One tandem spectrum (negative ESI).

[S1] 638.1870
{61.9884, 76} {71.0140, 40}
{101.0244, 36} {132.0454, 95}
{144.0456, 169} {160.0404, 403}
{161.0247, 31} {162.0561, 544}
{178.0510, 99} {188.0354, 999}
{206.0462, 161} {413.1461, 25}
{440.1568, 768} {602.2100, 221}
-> Candidate ion formulas, none certain: C32H32NO13- (92% of fragment height). If right, neutral C32H33NO13, [M-H]-. Assuming C32H32NO13-: main product ions: 440.1568 C20H26NO10-, 206.0462 C10H8NO4-, 188.0354 C10H6NO3-, 178.0510 C9H8NO3-, 162.0561 C9H8NO2-, 160.0404 C9H6NO2-, 144.0456 C9H6NO-, 132.0454 C8H6NO-, 71.0140 C3H3O2-. Collision energy 27.5.

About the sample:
Study organism: Zea mays
Mass spectrometer: Q Exactive
Study: Reference metabolome of Zea mays, several tissues, redundant spectra removed
